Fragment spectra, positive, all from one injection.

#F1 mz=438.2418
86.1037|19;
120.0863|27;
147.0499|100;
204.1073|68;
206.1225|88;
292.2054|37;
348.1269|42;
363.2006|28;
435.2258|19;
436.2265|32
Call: Tentative composition C25H32N3O4+. Much of the strong signal is not assigned to this ion. Retention 3.6 min.

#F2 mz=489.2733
86.1035|22;
98.1037|17;
116.0769|29;
120.0871|61;
145.0665|66 "C10H9O+";
171.1552|18;
199.1488|100 "C15H19+";
200.1521|22;
227.1441|40 "C16H19O+";
263.1428|21
Call: Tentative composition C25H37N4O6+. Retention 3.6 min.

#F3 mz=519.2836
86.1044|38;
116.0770|77;
118.0921|36;
120.0874|73;
206.1216|33;
211.1494|100 "C16H19+";
229.1607|44 "C16H21O+";
231.1752|40 "C16H23O+";
239.1434|49 "C17H19O+";
263.1433|65
Call: C26H39N4O7+; most likely C26H38N4O7 as [M+H]+. No structure assigned. Class: Carboxylic acids and derivatives. Retention 3.6 min.

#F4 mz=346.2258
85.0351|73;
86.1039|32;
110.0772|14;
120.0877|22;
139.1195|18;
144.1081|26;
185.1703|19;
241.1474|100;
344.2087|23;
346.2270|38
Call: Tentative composition C17H32NO6+. Much of the strong signal is not assigned to this ion. Retention 3.6 min.

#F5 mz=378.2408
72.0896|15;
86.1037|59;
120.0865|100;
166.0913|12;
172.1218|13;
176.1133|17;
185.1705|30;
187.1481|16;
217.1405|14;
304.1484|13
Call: Tentative composition C20H32N3O4+. Much of the strong signal is not assigned to this ion. Retention 3.6 min.

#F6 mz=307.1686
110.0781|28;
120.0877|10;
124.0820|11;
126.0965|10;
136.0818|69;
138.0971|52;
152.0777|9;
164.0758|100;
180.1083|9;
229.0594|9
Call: Tentative composition C16H23N2O4+. This scan alone may not settle the call. Much of the strong signal is not assigned to this ion. Retention 3.7 min.

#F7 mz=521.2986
86.1039|17;
116.0767|52;
118.0923|100;
120.0870|49;
211.1493|65 "C16H19+";
229.1596|28 "C16H21O+";
231.1741|83;
239.1425|19;
259.1707|38 "C17H23O2+";
263.1430|64
Call: Tentative composition C26H41N4O7+. Retention 3.7 min.

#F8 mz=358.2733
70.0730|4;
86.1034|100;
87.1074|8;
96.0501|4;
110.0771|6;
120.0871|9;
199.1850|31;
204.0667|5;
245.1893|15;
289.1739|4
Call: Tentative composition C18H36N3O4+. Much of the strong signal is not assigned to this ion. Retention 3.7 min.

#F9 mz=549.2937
100.0823|10;
116.0768|31;
120.0867|23;
146.0870|100;
239.1800|25 "C18H23+";
259.1698|68 "C17H23O2+";
260.1726|11;
263.1434|48 "C19H19O+";
267.1739|12;
287.1638|35
Call: Tentative composition C27H41N4O8+. Retention 3.7 min.

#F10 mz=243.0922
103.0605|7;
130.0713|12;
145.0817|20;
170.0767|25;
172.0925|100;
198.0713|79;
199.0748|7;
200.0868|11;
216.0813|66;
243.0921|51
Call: Mass differences fit HCN to 216.0813, HNCO to 200.0868, CH3NO to 198.0713. Candidate ion formulas, none certain: C9H15N4O2S+ 0.77. If right, neutral C9H14N4O2S, [M+H]+. Under C9H15N4O2S+: main product ions: 216.0813 C8H14N3O2S+, 200.0868 C8H14N3OS+, 198.0713 C8H12N3OS+, 172.0925 C7H14N3S+, 170.0767 C7H12N3S+, 145.0817 C6H13N2S+. Retention 3.8 min.

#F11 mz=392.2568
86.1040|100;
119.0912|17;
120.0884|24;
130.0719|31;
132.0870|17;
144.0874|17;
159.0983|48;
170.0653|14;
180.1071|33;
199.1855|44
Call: C21H34N3O4+; most likely C21H33N3O4 as [M+H]+. No structure assigned. Much of the strong signal is not assigned to this ion. Retention 3.8 min.

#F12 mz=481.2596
86.1038|57;
110.0772|52;
120.0866|83;
126.0286|50;
156.0829|70 "C11H10N+";
180.1078|51 "C7H18NO2S+";
187.1488|55 "C14H19+";
356.2458|87 "C19H34NO5+";
479.2848|92;
481.2592|100 "C21H41N2O8S+ precursor"
Call: C21H41N2O8S+; most likely C21H40N2O8S as [M+H]+. No structure assigned. Class: Fatty Acyls. This scan alone may not settle the call. Retention 3.8 min.
Ranked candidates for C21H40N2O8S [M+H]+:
0.18 C[N+](C)(C)CC(CC(=O)[O-])OC(=O)CCCCCCCCCCC(=O)NCCS(=O)(=O)O (in silico)
0.82 something else

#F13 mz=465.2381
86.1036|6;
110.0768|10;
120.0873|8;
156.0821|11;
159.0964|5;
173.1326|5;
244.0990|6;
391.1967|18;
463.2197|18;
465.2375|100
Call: Tentative composition C25H34N2NaO5+. Another ion of the same compound would help confirm this. Retention 3.9 min.

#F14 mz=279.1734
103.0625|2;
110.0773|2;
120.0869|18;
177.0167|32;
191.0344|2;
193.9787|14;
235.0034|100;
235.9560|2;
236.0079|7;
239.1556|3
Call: Tentative composition C15H23N2O3+. This scan alone may not settle the call. Much of the strong signal is not assigned to this ion. Retention 3.9 min.

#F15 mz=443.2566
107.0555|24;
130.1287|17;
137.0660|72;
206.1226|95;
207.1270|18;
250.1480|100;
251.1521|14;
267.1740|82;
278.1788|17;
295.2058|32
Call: Tentative composition C25H35N2O5+. This scan alone may not settle the call. Retention 3.9 min.

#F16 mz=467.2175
86.1032|1;
110.0773|6;
120.0859|1;
156.0821|10 "C11H10N+";
244.0990|1 "C14H14NO3+";
258.1152|1 "C15H16NO3+";
452.1944|3;
453.1950|1;
465.2383|2;
467.2172|100 "C24H32N2NaO6+ precursor"
Call: Tentative composition C24H32N2NaO6+. Another ion of the same compound would help confirm this. Retention 3.9 min.

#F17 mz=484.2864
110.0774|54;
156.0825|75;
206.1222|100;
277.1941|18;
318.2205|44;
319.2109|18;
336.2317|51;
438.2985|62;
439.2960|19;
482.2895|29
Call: Tentative composition C27H38N3O5+. This scan alone may not settle the call. Retention 4.0 min.

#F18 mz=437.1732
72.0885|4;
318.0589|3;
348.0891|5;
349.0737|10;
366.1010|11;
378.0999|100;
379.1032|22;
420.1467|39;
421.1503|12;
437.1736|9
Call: Mass differences fit NH3 to 420.1467, C3H9N to 378.0999. Candidate ion formulas, none certain: C16H29N4O8S+ 0.33. Retention 4.0 min.

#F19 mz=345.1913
159.1217|4;
228.0531|3;
273.1711|100 "C18H25S+";
274.1753|12;
329.2110|2;
345.1917|88 "C21H29O2S+ precursor"
Call: Tentative composition C21H29O2S+. This scan alone may not settle the call. Retention 4.0 min.
Ranked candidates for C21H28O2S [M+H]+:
0.25 CC(=O)C1CCC2C3CC4SCC5(CCC(=O)C=C45)C3CCC12C
0.05 CC(=O)C1CCC2C3CC4=C5CC(=O)CCC5(CS4)C3CCC12C
0.70 something else

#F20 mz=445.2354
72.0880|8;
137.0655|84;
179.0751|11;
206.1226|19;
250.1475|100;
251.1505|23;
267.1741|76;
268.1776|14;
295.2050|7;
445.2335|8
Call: [M+H]+ of C24H32N2O6; best candidate, uncertain: JBIR-94, COc1cc(CCC(=O)NCCCCNC(=O)CCc2ccc(O)c(OC)c2)ccc1O. Class: Phenols. Retention 4.0 min.
Ranked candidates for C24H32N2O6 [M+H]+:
0.59 JBIR-94, COc1cc(CCC(=O)NCCCCNC(=O)CCc2ccc(O)c(OC)c2)ccc1O
0.03 COc1ccc(CCC(=O)NCCCCNC(=O)CCc2ccc(OC)c(O)c2)cc1O (in silico)
0.38 something else

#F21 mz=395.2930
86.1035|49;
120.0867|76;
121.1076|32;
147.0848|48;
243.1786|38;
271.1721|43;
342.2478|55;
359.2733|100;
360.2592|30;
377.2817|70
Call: C22H39N2O4+; most likely C22H38N2O4 as [M+H]+. No structure assigned. Much of the strong signal is not assigned to this ion. Retention 4.0 min.

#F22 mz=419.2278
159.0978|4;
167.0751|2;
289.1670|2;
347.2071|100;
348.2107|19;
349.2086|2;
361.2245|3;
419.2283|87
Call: C18H36NaO9+; most likely C18H36O9 as [M+Na]+. No structure assigned. Class: Carboxylic acids and derivatives. Retention 4.0 min.
Ranked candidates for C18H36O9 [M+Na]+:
0.06 CCCOCCOCCOCCOCCOCCOCCOCCC(=O)O
0.04 O=C(O)CCOCCCOCCCOCCCOCCCOCC(O)CO (in silico)
0.04 CC(C)OCCOCCOCCOCCOCCOCCOCCC(=O)O
0.03 COCCOCCOCCOCCOCCCOCCCOCCC(=O)O (in silico)
0.83 something else

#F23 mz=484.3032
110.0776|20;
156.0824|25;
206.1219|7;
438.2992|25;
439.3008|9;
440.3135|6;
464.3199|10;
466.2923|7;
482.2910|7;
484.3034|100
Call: Mass differences fit H2O to 466.2923, CO2 to 440.3135, CH2O2 to 438.2992. By mass alone: 156.0824 C11H10N+. Retention 4.0 min.

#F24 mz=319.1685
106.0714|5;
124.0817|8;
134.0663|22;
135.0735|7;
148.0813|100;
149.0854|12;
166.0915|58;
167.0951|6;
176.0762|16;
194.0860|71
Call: Composition C17H23N2O4+; not identified further. This scan alone may not settle the call. Much of the strong signal is not assigned to this ion. Retention 4.1 min.

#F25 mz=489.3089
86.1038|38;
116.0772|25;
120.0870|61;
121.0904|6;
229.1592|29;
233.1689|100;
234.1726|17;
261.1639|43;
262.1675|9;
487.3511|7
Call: C26H41N4O5+; most likely C26H40N4O5 as [M+H]+. No structure assigned. Much of the strong signal is not assigned to this ion. Retention 4.1 min.

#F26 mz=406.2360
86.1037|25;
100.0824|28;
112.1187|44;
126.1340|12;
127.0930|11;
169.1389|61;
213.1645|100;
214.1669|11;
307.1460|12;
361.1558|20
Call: Tentative composition C21H32N3O5+. This scan alone may not settle the call. Much of the strong signal is not assigned to this ion. Retention 4.1 min.

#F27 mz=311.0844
92.0564|22;
108.0508|38;
154.0670|12 "C11H8N+";
155.0740|8;
156.0171|39;
156.0824|100 "C11H10N+";
173.0637|9 "C8H13O2S+";
218.0272|7 "C11H8NO2S+";
245.1077|12;
311.0847|17 "C12H15N4O4S+ precursor"
Call: [M+H]+ of C12H14N4O4S, probably Sulfadimethoxine, COc1cc(NS(=O)(=O)c2ccc(N)cc2)nc(OC)n1. Class: Benzene and substituted derivatives. Retention 4.1 min.
Ranked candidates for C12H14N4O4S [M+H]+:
0.80 Sulfadimethoxine, COc1cc(NS(=O)(=O)c2ccc(N)cc2)nc(OC)n1
0.08 Sulfadoxine, COc1ncnc(NS(=O)(=O)c2ccc(N)cc2)c1OC
0.07 sulphamoprine, COc1cc(OC)nc(NS(=O)(=O)c2ccc(N)cc2)n1
0.05 something else

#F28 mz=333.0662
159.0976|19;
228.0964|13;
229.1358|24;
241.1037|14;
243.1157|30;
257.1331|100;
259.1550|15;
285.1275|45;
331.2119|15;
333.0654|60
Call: Tentative composition C12H14N4NaO4S+. This scan alone may not settle the call. Much of the strong signal is not assigned to this ion. Retention 4.1 min.

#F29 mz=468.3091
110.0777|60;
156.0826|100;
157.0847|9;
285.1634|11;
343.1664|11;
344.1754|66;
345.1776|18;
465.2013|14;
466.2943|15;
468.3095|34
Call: Tentative composition C24H42N3O6+. This scan alone may not settle the call. Much of the strong signal is not assigned to this ion. Retention 4.1 min.

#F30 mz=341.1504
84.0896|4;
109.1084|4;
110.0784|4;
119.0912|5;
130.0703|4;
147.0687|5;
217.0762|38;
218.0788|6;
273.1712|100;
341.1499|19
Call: Tentative composition C17H22N2NaO4+. Another ion of the same compound would help confirm this. Much of the strong signal is not assigned to this ion. Retention 4.1 min.

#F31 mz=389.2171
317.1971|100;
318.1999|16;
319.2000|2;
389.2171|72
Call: Tentative composition C17H34NaO8+. Retention 4.2 min.
Ranked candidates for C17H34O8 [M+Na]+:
0.37 CCCCOCCOCCOCCOCCOCCOCCC(=O)O
0.63 something else

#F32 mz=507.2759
85.0353|9;
126.0280|30;
144.1082|10;
203.1474|12 "C11H23OS+";
221.1578|29 "C11H25O2S+";
381.2773|10;
382.2614|55;
383.2655|15;
435.2597|24;
507.2772|100 "C23H43N2O8S+ precursor"
Call: Tentative composition C23H43N2O8S+. Retention 4.2 min.

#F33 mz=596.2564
126.0277|15;
208.0683|14;
227.1474|14 "C13H23OS+";
319.2457|15;
337.2559|46;
338.2595|13;
462.2693|100;
463.2729|33;
478.2652|7;
480.2779|7
Call: [M+H]+ of C26H45NO10S2; a weak lead is 3-Sulfocholyltaurine, CC(CCC(=O)NCCS(=O)(=O)O)C1CCC2C3C(O)CC4CC(OS(=O)(=O)O)CCC4(C)C3CC(O)C12C or something close to it. Class: Steroids and steroid derivatives. Retention 4.2 min.
Ranked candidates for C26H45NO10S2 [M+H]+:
0.40 3-Sulfocholyltaurine, CC(CCC(=O)NCCS(=O)(=O)O)C1CCC2C3C(O)CC4CC(OS(=O)(=O)O)CCC4(C)C3CC(O)C12C
0.13 CC(CCC(=O)NCCS(=O)(=O)O)C1CCC2C3C(OS(=O)(=O)O)CC4CC(O)CCC4(C)C3CC(O)C12C
0.06 CC(CCC(=O)NCCS(=O)(=O)O)C1CCC2C3C(OS(=O)(=O)O)C(O)C4CC(O)CCC4(C)C3CCC12C
0.41 something else

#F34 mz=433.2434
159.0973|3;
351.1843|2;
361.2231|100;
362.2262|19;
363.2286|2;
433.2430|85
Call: C19H38NaO9+; most likely C19H38O9 as [M+Na]+. No structure assigned. Class: Carboxylic acids and derivatives. Retention 4.2 min.
Ranked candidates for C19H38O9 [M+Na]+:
0.23 CCCCOCCOCCOCCOCCOCCOCCOCCC(=O)O
0.77 something else

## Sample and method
Organism or sample type: Mus musculus
Instrument: impact
Time: day 3 post-infection
Health: Chagas disease (infected)
Material: feces
Extract: 50% methanol
Latitude and longitude as deposited: 32.84 N, 117.26 W
Treatment: Trypanosoma cruzi infection (CL+Luc)
Infection phase: post
Method: LC-MS C18 positive ESI, maXis Impact
